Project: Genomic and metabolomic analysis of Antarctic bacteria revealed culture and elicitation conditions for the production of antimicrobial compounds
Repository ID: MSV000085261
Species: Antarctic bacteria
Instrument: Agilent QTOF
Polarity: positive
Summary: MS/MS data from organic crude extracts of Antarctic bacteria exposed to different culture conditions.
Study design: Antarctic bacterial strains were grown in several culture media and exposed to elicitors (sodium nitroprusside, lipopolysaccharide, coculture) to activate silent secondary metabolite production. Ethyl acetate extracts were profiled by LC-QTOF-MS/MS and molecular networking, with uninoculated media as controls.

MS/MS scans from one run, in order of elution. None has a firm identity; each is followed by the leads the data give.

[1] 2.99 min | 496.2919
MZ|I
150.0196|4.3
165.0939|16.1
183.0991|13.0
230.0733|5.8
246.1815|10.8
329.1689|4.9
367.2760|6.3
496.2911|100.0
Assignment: Tentative composition C28H44NNaO3P+. This ion alone may not settle the call.

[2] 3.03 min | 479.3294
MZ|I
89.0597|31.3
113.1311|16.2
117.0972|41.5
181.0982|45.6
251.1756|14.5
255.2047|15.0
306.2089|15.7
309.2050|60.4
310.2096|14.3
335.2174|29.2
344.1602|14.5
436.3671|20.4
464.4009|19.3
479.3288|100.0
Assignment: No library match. No formula scored well. By mass alone: 113.1311 C8H17+, 89.0597 C4H9O2+. Possible markers: 89.0597 (polyethylene glycol unit).

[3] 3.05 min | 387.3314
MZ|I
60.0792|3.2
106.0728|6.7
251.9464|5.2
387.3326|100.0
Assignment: The ion is C23H44N2NaO+. This ion alone may not settle the call.

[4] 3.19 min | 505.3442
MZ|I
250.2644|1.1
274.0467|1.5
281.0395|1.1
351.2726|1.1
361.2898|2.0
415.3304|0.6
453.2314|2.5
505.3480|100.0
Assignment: Tentative composition C29H49N2O3S+.

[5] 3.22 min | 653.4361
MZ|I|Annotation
77.0368|1.8|
119.0852|90.5|C9H11+
120.0875|5.8|
121.0880|2.0|
252.1449|2.0|
326.1973|2.1|
533.3494|2.5|
653.4404|100.0|precursor
Assignment: Tentative composition C40H61O7+. This ion alone may not settle the call.

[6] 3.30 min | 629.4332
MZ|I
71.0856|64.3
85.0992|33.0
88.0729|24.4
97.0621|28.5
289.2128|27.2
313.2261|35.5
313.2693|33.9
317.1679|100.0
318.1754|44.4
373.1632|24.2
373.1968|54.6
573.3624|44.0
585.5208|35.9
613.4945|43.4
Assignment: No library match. No formula scored well. By mass alone: 71.0856 C5H11+.

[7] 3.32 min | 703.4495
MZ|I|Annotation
69.0340|1.7|C4H5O+
107.0850|0.7|C8H11+
119.0854|0.7|C9H11+
419.1741|1.7|
435.2460|1.7|C26H36NaO4+
569.3771|1.0|
703.4568|100.0|precursor
Assignment: C42H64NaO7+; most likely C42H64O7 as [M+Na]+. No structure assigned. This scan alone may not settle the call.
Chance of each structure for C42H64O7 [M+Na]+: CCCCCCCCCCCCCCCCCC(=O)OCC(O)C1OC(c2ccc(C)c(C)c2)OC2COC(c3ccc(C)c(C)c3)OC21, p=0.35; none of these, p=0.65

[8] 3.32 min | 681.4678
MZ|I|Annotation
97.0269|2.2|
119.0854|80.2|C9H11+
120.0892|6.5|
562.3802|1.8|
681.4717|100.0|precursor
Assignment: Tentative composition C35H70O10P+.

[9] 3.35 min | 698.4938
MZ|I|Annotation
85.0996|8.0|C6H13+
111.0431|14.9|C6H7O2+
117.0920|7.6|C6H13O2+
119.0849|100.0|C9H11+
120.0911|11.9|
129.0557|6.4|C6H9O3+
295.1711|11.6|
341.0242|6.8|
351.2134|6.1|C20H31O5+
413.3172|6.5|
663.4868|6.7|
681.4769|27.2|C42H65O7+ (NH3 lost)
682.4938|7.9|
683.4651|6.7|
Assignment: Tentative composition C42H68NO7+.
Chance of each structure for C42H64O7 [M+NH4]+: CCCCCCCCCCCCCCCCCC(=O)OCC(O)C1OC(c2ccc(C)c(C)c2)OC2COC(c3ccc(C)c(C)c3)OC21, p=0.32; none of these, p=0.68

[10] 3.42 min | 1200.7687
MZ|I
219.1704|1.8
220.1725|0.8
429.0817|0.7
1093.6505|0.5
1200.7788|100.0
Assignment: Tentatively Antioxidant 1010, CC(C)(C)c1cc(CCC(=O)OCC(COC(=O)CCc2cc(C(C)(C)C)c(O)c(C(C)(C)C)c2)(COC(=O)CCc2cc(C(C)(C)C)c(O)c(C(C)(C)C)c2)COC(=O)CCc2cc(C(C)(C)C)c(O)c(C(C)(C)C)c2)cc(C(C)(C)C)c1O (C73H108O12, [M+Na]+). What was isolated is the M+1 isotope of that ion.

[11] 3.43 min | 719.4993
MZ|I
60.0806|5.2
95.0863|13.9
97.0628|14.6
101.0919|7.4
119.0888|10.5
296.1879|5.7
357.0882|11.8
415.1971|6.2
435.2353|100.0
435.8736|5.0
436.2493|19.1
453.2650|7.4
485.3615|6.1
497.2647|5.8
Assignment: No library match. No formula scored well. By mass alone: 95.0863 C7H11+, 60.0806 C3H10N+.

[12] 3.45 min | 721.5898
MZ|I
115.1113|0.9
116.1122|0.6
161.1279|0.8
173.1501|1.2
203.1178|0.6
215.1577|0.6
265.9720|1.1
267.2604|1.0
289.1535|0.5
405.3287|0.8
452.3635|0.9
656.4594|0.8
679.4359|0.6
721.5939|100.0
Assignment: Tentative composition C51H77O2+. This scan alone may not settle the call.

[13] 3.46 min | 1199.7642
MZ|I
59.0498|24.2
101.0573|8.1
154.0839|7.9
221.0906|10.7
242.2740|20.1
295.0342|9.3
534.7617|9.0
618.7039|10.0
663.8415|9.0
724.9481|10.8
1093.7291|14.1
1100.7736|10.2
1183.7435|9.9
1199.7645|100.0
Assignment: The ion is C73H108NaO12+. This scan alone may not settle the call.

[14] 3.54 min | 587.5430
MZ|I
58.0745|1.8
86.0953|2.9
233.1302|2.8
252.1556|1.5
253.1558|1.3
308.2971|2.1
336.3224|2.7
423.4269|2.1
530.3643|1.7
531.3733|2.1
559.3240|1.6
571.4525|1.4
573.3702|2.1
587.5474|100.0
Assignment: Tentative composition C36H72N2NaO2+. This ion alone may not settle the call.

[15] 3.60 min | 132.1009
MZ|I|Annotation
53.0410|2.2|
58.0651|9.2|C3H8N+ (C3H6O2 lost)
59.0729|9.3|
60.0810|40.2|C3H10N+ (C3H4O2 lost)
73.0278|64.9|C3H5O2+ (C3H9N lost)
92.0491|3.8|
93.0470|1.3|
105.0756|3.7|
132.1008|100.0|precursor
Assignment: C6H14NO2+; most likely C6H13NO2 as [M+H]+. No structure assigned.

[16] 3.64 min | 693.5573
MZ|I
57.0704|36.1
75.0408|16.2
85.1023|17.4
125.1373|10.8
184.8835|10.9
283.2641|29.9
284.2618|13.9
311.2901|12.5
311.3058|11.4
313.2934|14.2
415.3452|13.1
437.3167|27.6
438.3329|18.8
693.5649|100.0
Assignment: Tentative composition C40H78NaO7+. This scan alone may not settle the call.

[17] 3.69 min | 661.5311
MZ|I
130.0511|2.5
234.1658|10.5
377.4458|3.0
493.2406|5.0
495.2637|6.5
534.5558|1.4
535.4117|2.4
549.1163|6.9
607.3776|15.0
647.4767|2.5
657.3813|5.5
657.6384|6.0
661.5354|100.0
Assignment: Tentative composition C39H74NaO6+. This scan alone may not settle the call.

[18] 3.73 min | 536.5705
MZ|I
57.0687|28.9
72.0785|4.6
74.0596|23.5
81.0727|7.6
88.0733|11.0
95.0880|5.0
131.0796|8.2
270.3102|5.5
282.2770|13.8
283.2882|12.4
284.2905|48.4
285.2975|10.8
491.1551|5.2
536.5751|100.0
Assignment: The ion is C36H74NO+. This scan alone may not settle the call.

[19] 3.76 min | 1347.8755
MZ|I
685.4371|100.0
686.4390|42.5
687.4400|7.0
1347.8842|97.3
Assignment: The ion is C84H126NaO8P2+. This ion alone may not settle the call. Much of the strong signal is not assigned to this ion.

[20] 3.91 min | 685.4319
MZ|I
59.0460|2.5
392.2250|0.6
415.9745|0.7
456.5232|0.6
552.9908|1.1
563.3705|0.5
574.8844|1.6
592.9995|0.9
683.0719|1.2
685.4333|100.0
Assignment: The ion is C42H63NaO4P+. This ion alone may not settle the call.

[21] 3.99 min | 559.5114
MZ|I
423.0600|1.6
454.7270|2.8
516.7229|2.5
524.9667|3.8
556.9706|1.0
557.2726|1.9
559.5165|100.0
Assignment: The ion is C34H68N2NaO2+. This ion alone may not settle the call.

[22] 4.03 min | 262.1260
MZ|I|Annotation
55.0174|8.2|C3H3O+
57.0345|20.4|C3H5O+
59.0738|4.2|
73.0275|14.9|C3H5O2+ (C8H15NO4 lost)
86.9598|3.1|
101.0230|6.5|C4H5O3+ (C7H15NO3 lost)
104.1115|4.0|
131.0334|16.3|C5H7O4+ (C6H13NO2 lost)
157.0477|5.8|C7H9O4+ (C4H11NO2 lost)
159.0268|4.9|C6H7O5+ (C5H13NO lost)
182.0057|3.3|
204.0640|4.2|
247.0830|3.3|
262.1292|100.0|precursor
Assignment: Tentative composition C11H20NO6+. This scan alone may not settle the call.

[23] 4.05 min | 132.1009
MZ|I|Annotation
58.0644|97.2|C3H8N+ dimethyliminium
59.0724|100.0|
60.0800|13.0|C3H10N+ protonated trimethylamine
61.0825|6.6|
64.9247|7.8|
73.0267|46.0|C3H5O2+ (C3H9N lost)
77.0414|9.5|
79.9394|7.7|
90.0587|6.1|
92.8963|7.0|
94.8972|8.0|
103.8999|9.7|
106.0622|7.6|
132.1008|64.7|precursor
Assignment: [M+H]+ of C6H13NO2; probably Beta-alanine betaine, C[N+](C)(C)CCC(=O)[O-] or a near isomer. This scan alone may not settle the call.
Chance of each structure for C6H13NO2 [M+H]+: Beta-alanine betaine, C[N+](C)(C)CCC(=O)[O-], p=0.72; none of these, p=0.28

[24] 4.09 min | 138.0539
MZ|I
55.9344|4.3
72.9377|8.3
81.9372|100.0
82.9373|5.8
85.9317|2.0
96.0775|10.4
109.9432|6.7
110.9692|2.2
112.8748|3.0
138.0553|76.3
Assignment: The ion is C7H8NO2+. This scan alone may not settle the call. Much of the strong signal is not assigned to this ion.

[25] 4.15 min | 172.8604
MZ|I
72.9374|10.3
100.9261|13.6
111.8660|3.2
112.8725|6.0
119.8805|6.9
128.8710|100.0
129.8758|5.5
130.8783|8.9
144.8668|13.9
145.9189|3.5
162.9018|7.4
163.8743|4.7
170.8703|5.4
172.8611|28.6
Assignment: Likely inorganic or metal-containing ion.

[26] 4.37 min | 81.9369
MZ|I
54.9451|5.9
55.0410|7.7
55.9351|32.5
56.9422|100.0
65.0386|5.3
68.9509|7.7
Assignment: Likely inorganic or metal-containing ion.

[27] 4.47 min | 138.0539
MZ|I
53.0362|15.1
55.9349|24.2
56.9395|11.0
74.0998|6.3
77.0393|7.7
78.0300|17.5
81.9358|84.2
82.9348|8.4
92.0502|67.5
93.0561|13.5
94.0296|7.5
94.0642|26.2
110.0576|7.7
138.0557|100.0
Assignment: The ion is C7H8NO2+.
